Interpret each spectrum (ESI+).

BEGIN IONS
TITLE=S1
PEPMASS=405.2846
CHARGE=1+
81.0700 21 C6H9+
85.1013 16 C6H13+
95.0855 23 C7H11+
99.0804 12 C6H11O+
113.0961 23 C7H13O+
121.1014 19 C9H13+
139.1120 19 C9H15O+
165.1275 31 C11H17O+
259.1542 11 C13H23O5+
277.2162 100 C18H29O2+
278.2194 21
295.2267 23 C18H31O3+
369.2633 17 C21H37O5+
387.2745 12 C21H39O6+
END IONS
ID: A weak lead: MG 18:1;O3, C21H40O7, [M+H]+. RT 4.2 min.

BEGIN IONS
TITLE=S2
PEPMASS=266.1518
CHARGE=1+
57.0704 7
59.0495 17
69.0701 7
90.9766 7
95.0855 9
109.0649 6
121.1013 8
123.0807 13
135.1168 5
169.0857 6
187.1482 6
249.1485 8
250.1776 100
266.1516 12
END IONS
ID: Best ion formula, uncertain: C13H25KNO2+. Another ion of the same compound would help confirm this. Some main peaks are unassigned, so the spectrum may be mixed. RT 4.2 min.

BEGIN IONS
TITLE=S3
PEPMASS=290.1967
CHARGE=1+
56.0499 12
57.0703 9 C4H9+
58.0655 13
74.0603 24
85.0649 9 C5H9O+
88.0757 23
95.0856 7 C7H11+
101.0598 7 C5H9O2+
118.0864 10
121.1013 12 C9H13+
122.0813 25
242.2477 100
243.2511 19
250.1776 24
END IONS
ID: Best ion formula, uncertain: C14H28NO5+. A better scan would help confirm this. RT 4.2 min.

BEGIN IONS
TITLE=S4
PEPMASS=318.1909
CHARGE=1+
55.0547 30 C4H7+
69.0702 46 C5H9+
83.0856 24 C6H11+
95.0491 36 C6H7O+
95.0855 30 C7H11+
97.0648 86 C6H9O+
99.0440 32 C5H7O2+
101.0598 34 C5H9O2+
107.0855 25 C8H11+
109.0649 26 C7H9O+
111.0806 30 C7H11O+
113.0598 100 C6H9O2+
123.0806 42 C8H11O+
256.2633 67
END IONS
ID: C15H28NO6+; most likely C15H24O6 as [M+NH4]+. No structure assigned. RT 4.2 min.

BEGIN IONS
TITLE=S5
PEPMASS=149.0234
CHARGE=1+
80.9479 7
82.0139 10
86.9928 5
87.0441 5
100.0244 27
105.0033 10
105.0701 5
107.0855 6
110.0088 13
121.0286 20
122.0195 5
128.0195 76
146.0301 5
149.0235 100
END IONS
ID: Composition C8H5O3+; not identified further. A better scan would help confirm this. Some main peaks are unassigned, so the spectrum may be mixed. RT 4.3 min.

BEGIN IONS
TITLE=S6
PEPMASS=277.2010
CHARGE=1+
57.0703 10 C4H9+
64.9777 2
80.9480 8
90.9766 3
99.0805 3
109.1013 2
125.0963 6 C8H13O+
157.0495 3
171.1380 100 C10H19O2+
172.1413 10
185.1538 3
219.0568 4
END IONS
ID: [M+H]+ of C14H28O5; best candidate, uncertain: 2-[2-(2-hydroxyethoxy)ethoxy]ethyl octanoate, CCCCCCCC(=O)OCCOCCOCCO. Likely class: Fatty Acyls. RT 4.3 min.
Candidates for C14H28O5 [M+H]+, with the chance of each: 2-[2-(2-hydroxyethoxy)ethoxy]ethyl octanoate, CCCCCCCC(=O)OCCOCCOCCO: 0.62; none of these: 0.38

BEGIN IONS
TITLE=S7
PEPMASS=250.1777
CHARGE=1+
57.0703 15 C4H9+
59.0496 10 C3H7O+
95.0855 9 C7H11+
105.0700 9 C8H9+
107.0857 8 C8H11+
109.1013 10 C8H13+
123.0805 11 C8H11O+
135.1171 10 C10H15+
171.1379 10 C10H19O2+
196.0610 16
224.0919 13
233.1902 9
234.0499 12
250.1777 100 C13H25NNaO2+ precursor
END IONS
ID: Composition C13H25NNaO2+; not identified further. Another ion of the same compound would help confirm this. RT 4.3 min.

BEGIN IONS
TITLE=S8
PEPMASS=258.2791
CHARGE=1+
57.0703 3 C4H9+
72.0811 5 C4H10N+
81.0700 4 C6H9+
90.0913 9 C4H12NO+
95.0855 4 C7H11+
107.0855 3
109.1012 3 C8H13+
113.0597 4
119.0856 3
123.0805 4
165.1274 3
212.2375 11 C14H30N+
223.1691 8
258.2791 100 C16H36NO+ precursor
END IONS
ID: C16H36NO+; most likely C16H36NO as [M]+. No structure assigned. RT 4.3 min.
Candidates for C16H36NO [M]+, with the chance of each: dodecyl-(2-hydroxyethyl)-dimethylazanium, CCCCCCCCCCCC[N+](C)(C)CCO: 0.50; none of these: 0.50

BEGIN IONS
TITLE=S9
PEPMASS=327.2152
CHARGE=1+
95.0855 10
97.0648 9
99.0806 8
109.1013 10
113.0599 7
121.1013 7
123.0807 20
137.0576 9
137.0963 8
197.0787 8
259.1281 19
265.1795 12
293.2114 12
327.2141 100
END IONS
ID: Small ions: 137.0963 C9H13O+, 123.0807 C8H11O+, 121.1013 C9H13+, 113.0599 C6H9O2+, 109.1013 C8H13+, 99.0806 C6H11O+, 97.0648 C6H9O+, 95.0855 C7H11+. RT 4.3 min.

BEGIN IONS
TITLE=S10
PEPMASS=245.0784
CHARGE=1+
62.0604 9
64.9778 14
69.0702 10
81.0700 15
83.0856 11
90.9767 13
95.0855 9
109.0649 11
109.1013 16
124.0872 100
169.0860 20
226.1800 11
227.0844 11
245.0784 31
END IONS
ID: Best ion formula, uncertain: C12H14NaO4+. RT 4.3 min.

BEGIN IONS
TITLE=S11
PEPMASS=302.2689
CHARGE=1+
57.0703 10 C4H9+
73.0287 16 C3H5O2+
81.0700 10 C6H9+
90.9767 13
95.0856 10 C7H11+
97.0648 9 C6H9O+
99.0441 14 C5H7O2+
113.0599 10 C6H9O2+
121.1012 10 C9H13+
203.1798 9 C15H23+
230.2478 13 C14H32NO+
256.2631 24 C16H34NO+
267.1956 16
302.2690 100 C17H36NO3+ precursor
END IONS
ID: Best ion formula, uncertain: C17H36NO3+. RT 4.3 min.

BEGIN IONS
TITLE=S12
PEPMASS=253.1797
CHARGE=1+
69.0702 61 C5H9+
81.0700 35 C6H9+
83.0856 58 C6H11+
95.0855 57 C7H11+
97.1012 33 C7H13+
107.0856 45 C8H11+
109.1013 53 C8H13+
121.1013 92 C9H13+
123.0806 54 C8H11O+
137.0964 100 C9H13O+
159.1168 61 C12H15+
177.1275 33 C12H17O+
217.1589 42 C15H21O+
235.1691 32 C15H23O2+
END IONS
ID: C15H25O3+; most likely C15H24O3 as [M+H]+. No structure assigned. RT 4.4 min.

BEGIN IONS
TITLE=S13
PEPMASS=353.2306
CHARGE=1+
57.0703 37 C4H9+
80.9479 21
89.0597 100
90.9766 24
97.1011 6 C7H13+
123.0418 10 C5H8NaO2+
123.0806 10 C8H11O+
133.0861 47
151.0966 27 C6H15O4+
158.9640 14
187.1695 9 C11H23O2+
239.1489 12
337.2581 24
353.2302 28 C18H34NaO5+ precursor
END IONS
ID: C18H34NaO5+; most likely C18H34O5 as [M+Na]+. No structure assigned. A better scan would help confirm this. RT 4.4 min.

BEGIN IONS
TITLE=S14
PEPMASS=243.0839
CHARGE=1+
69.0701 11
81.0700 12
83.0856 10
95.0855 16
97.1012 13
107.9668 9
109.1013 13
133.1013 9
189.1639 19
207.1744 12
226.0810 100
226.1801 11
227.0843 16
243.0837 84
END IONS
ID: Candidate ion formulas, none certain: C15H15OS+ (score 0.66, explains 75%). If C15H15OS+: assigned ions: 95.0855 C7H11+, 81.0700 C6H9+, 69.0701 C5H9+. RT 4.4 min.

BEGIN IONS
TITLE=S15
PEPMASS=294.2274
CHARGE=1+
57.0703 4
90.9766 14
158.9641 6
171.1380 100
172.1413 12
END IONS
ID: Composition C14H32NO5+; not identified further. Some main peaks are unassigned, so the spectrum may be mixed. RT 4.4 min.

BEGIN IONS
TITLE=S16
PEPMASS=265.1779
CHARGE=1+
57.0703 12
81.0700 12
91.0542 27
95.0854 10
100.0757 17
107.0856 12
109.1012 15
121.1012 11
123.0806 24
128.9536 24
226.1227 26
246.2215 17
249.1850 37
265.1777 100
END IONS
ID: Small ions: 121.1012 C9H13+, 109.1012 C8H13+, 107.0856 C8H11+, 100.0757 C5H10NO+, 95.0854 C7H11+, 91.0542 C7H7+, 81.0700 C6H9+, 57.0703 C4H9+. RT 4.4 min.

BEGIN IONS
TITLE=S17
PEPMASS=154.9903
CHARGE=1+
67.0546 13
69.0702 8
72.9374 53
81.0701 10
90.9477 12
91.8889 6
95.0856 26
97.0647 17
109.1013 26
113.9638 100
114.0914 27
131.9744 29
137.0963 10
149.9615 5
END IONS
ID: Probably not a sample metabolite as such: iron adduct ion, FeC4H7N2O+. RT 4.4 min.

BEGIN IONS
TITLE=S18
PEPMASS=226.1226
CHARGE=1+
57.0703 2
84.9597 2
90.9766 70
91.0542 100 C7H7+
92.0575 7
95.0855 5 C7H11+
109.1012 3
143.9970 3
148.0759 9 C9H10NO+
158.9641 7
162.0074 3
175.1483 2
181.1013 9 C14H13+
226.1225 15 C15H16NO+ precursor
END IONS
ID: Best ion formula, uncertain: C15H16NO+. RT 4.4 min.

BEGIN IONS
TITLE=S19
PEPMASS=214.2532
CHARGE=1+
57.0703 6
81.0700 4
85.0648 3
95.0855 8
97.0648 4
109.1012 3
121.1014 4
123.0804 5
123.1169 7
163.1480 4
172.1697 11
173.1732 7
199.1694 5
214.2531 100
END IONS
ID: Best ion formula, uncertain: C14H32N+. RT 4.4 min.

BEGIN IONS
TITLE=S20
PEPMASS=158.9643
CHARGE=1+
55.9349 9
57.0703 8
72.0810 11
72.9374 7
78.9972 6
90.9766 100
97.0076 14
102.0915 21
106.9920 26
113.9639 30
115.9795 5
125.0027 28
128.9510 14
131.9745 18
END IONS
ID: Not annotated. RT 4.4 min.

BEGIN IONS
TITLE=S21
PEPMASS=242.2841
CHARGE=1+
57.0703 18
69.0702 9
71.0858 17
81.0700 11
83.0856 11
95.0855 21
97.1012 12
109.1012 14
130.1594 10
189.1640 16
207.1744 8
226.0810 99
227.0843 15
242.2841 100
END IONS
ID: Best ion formula, uncertain: C16H36N+. RT 4.4 min.

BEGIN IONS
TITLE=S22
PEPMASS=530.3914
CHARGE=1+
57.0703 34 C4H9+
69.0702 3
73.0650 8 C4H9O+
87.0442 6 C4H7O2+
89.0597 100 C4H9O2+
90.0631 6
97.1012 4
117.0911 5 C6H13O2+
133.0861 32 C6H13O3+
134.0895 3
177.1122 8 C8H17O4+
187.1694 8 C11H23O2+
231.1953 4 C13H27O3+
329.6906 3
END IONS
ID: [M+NH4]+ of C25H52O10; best candidate, uncertain: CCCCCCCOCCOCCOCCOCCOCCOCCOCCOCCOCCO. Likely class: Organooxygen compounds. RT 4.4 min.
Candidates for C25H52O10 [M+NH4]+, with the chance of each: CCCCCCCOCCOCCOCCOCCOCCOCCOCCOCCOCCO: 0.62; none of these: 0.38

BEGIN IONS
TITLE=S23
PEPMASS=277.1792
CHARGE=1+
57.0703 15 C4H9+
80.9480 23
90.9768 16
93.0699 11 C7H9+
95.0854 11 C7H11+
107.0855 11 C8H11+
109.1013 13 C8H13+
115.0755 11 C6H11O2+
121.1013 13 C9H13+
123.0807 17 C8H11O+
163.1117 19 C11H15O+
171.1381 49 C10H19O2+
235.1692 63 C15H23O2+
277.1791 100 C17H25O3+ precursor
END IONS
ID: Best ion formula, uncertain: C17H25O3+. A better scan would help confirm this. RT 4.5 min.

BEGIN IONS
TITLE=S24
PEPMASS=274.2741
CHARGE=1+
57.0704 3 C4H9+
69.0702 5 C5H9+
85.0648 3 C5H9O+
88.0758 4 C4H10NO+
90.9766 5
95.0855 7 C7H11+
99.0804 3 C6H11O+
102.0913 5 C5H12NO+
106.0863 6 C4H12NO2+
109.1014 5 C8H13+
121.1012 8 C9H13+
226.2528 17 C15H32N+
227.2565 4
274.2739 100 C16H36NO2+ precursor
END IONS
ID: Best ion formula, uncertain: C16H36NO2+. RT 4.5 min.
Candidates, with the chance of each: Palmitic acid, CCCCCCCCCCCCCCCC(=O)O as [M+NH4]+: 0.30; Lauryldiethanolamine, CCCCCCCCCCCCN(CCO)CCO as [M+H]+: 0.07; Methyl pentadecanoate, CCCCCCCCCCCCCCC(=O)OC as [M+NH4]+: 0.06; none of these: 0.57

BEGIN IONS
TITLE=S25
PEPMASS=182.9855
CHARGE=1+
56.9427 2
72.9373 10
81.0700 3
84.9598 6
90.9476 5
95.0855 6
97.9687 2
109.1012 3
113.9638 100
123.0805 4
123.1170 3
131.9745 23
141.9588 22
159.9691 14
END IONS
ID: Likely inorganic or metal-containing ion. RT 4.5 min.

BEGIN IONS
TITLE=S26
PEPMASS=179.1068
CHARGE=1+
57.0339 41 C3H5O+
95.0854 14 C7H11+
96.0443 12
109.1012 10 C8H13+
111.9684 45
121.1014 22 C9H13+
123.0806 36 C8H11O+
129.9792 9
133.1014 10 C10H13+
137.0964 39 C9H13O+
139.9634 9
151.0755 13 C9H11O2+
161.0960 14 C11H13O+
179.1068 100 C11H15O2+ precursor
END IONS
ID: C11H15O2+; most likely C11H14O2 as [M+H]+. No structure assigned. RT 4.5 min.

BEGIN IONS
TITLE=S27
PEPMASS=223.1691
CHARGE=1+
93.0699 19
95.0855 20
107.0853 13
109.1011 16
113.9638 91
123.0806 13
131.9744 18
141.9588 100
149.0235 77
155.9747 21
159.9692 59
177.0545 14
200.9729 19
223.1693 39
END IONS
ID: Composition C14H23O2+; not identified further. A better scan would help confirm this. Some main peaks are unassigned, so the spectrum may be mixed. RT 4.5 min.

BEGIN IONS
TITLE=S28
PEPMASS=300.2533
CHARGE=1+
57.0703 39 C4H9+
69.0701 39 C5H9+
71.0857 41 C5H11+
81.0700 32 C6H9+
83.0856 43 C6H11+
95.0855 35 C7H11+
97.1012 42 C7H13+
109.1013 52 C8H13+
113.0599 22 C6H9O2+
123.0807 26 C8H11O+
127.1119 21 C8H15O+
149.0961 70 C10H13O+
249.1850 45
267.1954 100
END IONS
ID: C17H34NO3+; most likely C17H30O3 as [M+NH4]+. No structure assigned. RT 4.5 min.

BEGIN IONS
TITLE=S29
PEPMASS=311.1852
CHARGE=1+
57.0703 14 C4H9+
111.0441 4
149.0235 3
153.0546 10 C8H9O3+
181.0498 5 C9H9O4+
181.1223 3
191.1069 5 C12H15O2+
209.1174 100 C12H17O3+
210.1207 16
237.1120 82 C13H17O4+
238.1154 14
255.1226 17 C13H19O5+
293.1746 7 C17H25O4+
311.1851 7 C17H27O5+ precursor
END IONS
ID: C17H27O5+; most likely C17H26O5 as [M+H]+. No structure assigned. RT 4.5 min.

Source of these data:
Sample: a blank or control run
